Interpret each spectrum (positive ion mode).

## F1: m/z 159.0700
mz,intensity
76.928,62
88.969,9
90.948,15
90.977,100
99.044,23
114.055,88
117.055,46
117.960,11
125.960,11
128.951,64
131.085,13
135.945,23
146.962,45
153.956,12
Likely inorganic or metal-containing ion. This scan alone may not settle the call. Observed at 8.7 min.

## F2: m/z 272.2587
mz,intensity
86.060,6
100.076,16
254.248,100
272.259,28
Likely formula C16H33NO2 ([M+H]+, ion C16H34NO2+). Observed at 9.0 min.
Chance of each structure for C16H33NO2 [M+H]+: CCCCCCCCCCCCN1CCOC(O)C1 (in silico) 0.11 | other 0.89
Peaks: 272.259 C16H34NO2+ precursor | 254.248 C16H32NO+ loss of H2O | 100.076 C5H10NO+ loss of C11H24O | 86.060 C4H8NO+ loss of C12H26O

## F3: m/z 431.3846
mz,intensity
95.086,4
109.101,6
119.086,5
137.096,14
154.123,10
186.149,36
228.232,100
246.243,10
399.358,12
Likely formula C24H50N2O4 ([M+H]+, ion C24H51N2O4+). Observed at 8.6 min.
Peaks: 399.358 C23H47N2O3+ loss of CH4O | 246.243 C14H32NO2+ loss of C10H19NO2 | 228.232 C14H30NO+ | 186.149 C10H20NO2+ | 154.123 C9H16NO+ | 137.096 C9H13O+ | 119.086 C9H11+ | 109.101 C8H13+

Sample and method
Source given for the study: environmental samples
Mass spectrometer: Q Exactive
Material: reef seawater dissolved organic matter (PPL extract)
Extract: solid-phase extraction (PPL)
Setting: coral reef, Moorea
Data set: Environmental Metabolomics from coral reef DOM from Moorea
